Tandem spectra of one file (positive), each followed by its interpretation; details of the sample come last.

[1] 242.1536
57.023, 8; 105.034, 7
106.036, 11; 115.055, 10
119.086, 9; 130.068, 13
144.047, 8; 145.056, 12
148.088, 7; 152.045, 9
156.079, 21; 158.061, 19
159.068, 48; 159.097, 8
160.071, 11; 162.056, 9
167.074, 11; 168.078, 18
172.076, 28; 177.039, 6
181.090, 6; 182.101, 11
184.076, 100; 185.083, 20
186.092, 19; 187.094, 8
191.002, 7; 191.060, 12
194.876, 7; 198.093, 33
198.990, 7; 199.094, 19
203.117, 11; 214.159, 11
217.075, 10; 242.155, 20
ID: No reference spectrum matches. Formula: undetermined. Precursor loses CO to 214.159, C4H8 to 186.092. By mass alone: 119.086 C9H11+. Observed at 316 s.

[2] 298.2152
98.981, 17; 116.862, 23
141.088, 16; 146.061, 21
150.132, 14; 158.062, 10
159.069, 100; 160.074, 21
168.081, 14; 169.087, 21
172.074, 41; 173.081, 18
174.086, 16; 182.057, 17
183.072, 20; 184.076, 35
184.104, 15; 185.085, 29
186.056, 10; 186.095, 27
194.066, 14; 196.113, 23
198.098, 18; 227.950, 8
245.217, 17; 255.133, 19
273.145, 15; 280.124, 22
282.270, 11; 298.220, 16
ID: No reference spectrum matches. Candidate ion formulas, none certain: C20H28NO+ (41% of fragment height). If right, neutral C20H27NO, [M+H]+. If C20H28NO+: assigned ions: 196.113 C14H14N+, 184.076 C12H10NO+, 172.074 C11H10NO+, 168.081 C12H10N+, 146.061 C9H8NO+. Observed at 420 s.

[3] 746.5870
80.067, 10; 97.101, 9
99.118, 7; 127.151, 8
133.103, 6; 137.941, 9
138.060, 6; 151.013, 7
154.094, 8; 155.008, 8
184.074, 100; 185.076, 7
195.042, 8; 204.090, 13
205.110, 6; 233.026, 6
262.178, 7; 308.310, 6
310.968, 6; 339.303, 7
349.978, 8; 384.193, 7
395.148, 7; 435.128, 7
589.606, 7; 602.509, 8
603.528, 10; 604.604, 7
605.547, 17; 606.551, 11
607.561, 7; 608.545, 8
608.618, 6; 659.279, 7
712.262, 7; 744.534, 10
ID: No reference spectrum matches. Formula: undetermined. By mass alone: 99.118 C7H15+, 97.101 C7H13+. Observed at 527 s.

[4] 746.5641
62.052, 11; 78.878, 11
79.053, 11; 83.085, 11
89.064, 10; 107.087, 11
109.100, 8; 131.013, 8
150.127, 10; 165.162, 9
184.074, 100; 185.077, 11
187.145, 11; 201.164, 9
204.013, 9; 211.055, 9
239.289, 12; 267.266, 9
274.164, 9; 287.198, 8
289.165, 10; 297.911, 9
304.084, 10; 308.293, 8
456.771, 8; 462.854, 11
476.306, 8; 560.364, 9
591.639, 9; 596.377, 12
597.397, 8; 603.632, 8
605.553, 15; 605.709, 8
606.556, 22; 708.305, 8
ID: Ion formula probably C41H81NO8P+. Observed at 564 s.
Peaks:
m/z 606.556 C35H77NO4P+ (loss of C6H4O4)
m/z 605.553 C39H73O4+ (loss of C2H8NO4P)
m/z 560.364 C29H55NO7P+ (loss of C12H26O)
m/z 308.293 C20H38NO+
m/z 287.198 C19H27O2+
m/z 274.164 C13H24NO5+
m/z 267.266 C18H35O+
m/z 201.164 C15H21+
m/z 165.162 C12H21+
m/z 150.127 C10H16N+
m/z 109.100 C8H13+
m/z 83.085 C6H11+
m/z 79.053 C6H7+

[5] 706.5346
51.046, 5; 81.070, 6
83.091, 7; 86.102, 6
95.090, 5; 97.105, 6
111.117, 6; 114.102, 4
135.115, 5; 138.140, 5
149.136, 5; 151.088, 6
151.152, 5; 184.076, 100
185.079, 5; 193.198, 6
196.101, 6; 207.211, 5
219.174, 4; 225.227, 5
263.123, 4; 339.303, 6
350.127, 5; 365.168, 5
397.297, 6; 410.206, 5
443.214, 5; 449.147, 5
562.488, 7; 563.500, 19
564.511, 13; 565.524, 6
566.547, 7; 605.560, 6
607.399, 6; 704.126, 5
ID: Tentatively the lipid PC 30:0 (C38H76NO8P, [M+H]+). Observed at 573 s.
Peaks:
m/z 566.547 C36H72NO3+ (loss of C2H5O5P)
m/z 564.511 C32H71NO4P+ (loss of C6H6O4)
m/z 563.500 C36H67O4+ (loss of C2H10NO4P)
m/z 339.303 C25H39+
m/z 219.174 C15H23O+
m/z 207.211 C15H27+
m/z 184.076 C12H10NO+
m/z 111.117 C8H15+
m/z 81.070 C6H9+

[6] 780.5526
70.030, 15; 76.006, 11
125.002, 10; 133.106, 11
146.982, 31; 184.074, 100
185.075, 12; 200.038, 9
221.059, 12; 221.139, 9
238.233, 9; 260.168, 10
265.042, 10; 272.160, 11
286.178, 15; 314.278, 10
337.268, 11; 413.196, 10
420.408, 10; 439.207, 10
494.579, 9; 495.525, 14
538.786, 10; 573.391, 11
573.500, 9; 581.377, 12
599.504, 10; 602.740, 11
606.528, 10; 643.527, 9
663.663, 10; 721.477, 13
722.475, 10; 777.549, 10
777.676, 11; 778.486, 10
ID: Probably PC 36:5, C44H78NO8P, as [M+H]+. Observed at 585 s.
Peaks:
m/z 722.475 C40H69NO8P+ (loss of C4H10)
m/z 721.477 C41H70O8P+ (loss of C3H9N)
m/z 643.527 C41H71O5+ (loss of C3H8NO3P)
m/z 573.391 C31H58O7P+
m/z 272.160 C10H27NO5P+
m/z 221.059 C15H9O2+

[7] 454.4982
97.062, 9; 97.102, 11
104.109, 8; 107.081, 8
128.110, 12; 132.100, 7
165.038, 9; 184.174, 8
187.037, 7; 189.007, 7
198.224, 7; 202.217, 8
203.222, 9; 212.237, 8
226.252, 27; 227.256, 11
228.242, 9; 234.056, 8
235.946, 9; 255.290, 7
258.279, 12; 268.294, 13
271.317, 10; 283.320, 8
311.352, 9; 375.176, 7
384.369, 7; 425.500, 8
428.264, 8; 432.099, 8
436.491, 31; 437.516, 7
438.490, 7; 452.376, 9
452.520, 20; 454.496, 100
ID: Ion formula probably C30H64NO+. Observed at 594 s.

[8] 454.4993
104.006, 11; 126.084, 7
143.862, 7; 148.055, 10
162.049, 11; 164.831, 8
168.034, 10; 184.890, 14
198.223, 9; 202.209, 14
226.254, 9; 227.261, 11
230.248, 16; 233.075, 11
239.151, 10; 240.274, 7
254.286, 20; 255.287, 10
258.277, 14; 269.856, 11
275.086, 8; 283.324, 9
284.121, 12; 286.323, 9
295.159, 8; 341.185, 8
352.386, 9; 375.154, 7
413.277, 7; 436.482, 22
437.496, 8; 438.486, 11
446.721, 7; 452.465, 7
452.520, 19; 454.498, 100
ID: Ion formula probably C30H64NO+. Observed at 635 s.

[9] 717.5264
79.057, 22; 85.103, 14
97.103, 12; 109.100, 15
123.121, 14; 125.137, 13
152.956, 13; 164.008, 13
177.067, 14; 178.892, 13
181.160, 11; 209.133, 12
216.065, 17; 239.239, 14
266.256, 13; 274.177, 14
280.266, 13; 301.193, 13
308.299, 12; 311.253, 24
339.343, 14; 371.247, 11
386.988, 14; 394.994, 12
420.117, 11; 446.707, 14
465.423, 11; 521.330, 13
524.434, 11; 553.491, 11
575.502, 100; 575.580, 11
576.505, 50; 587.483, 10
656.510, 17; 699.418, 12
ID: Ion formula probably C39H75NO8P+. The selected precursor is its M+1 isotope peak. Observed at 693 s.

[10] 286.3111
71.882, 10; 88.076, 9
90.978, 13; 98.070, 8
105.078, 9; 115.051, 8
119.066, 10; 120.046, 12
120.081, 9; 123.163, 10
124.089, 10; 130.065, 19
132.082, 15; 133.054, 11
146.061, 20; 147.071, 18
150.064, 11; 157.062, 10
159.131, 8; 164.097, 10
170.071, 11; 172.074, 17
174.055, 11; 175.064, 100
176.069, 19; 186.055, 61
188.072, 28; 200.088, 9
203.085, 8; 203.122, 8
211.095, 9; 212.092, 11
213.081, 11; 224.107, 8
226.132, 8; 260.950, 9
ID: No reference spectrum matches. Formula: undetermined. By mass alone: 88.076 C4H10NO+. Observed at 708 s.

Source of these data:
Study organism: Homo sapiens
Instrument: maXis
Preparation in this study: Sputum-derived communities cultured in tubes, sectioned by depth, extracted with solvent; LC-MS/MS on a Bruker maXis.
Material: sputum culture section
Treatment: untreated
Study: 3D WinCF Tubes
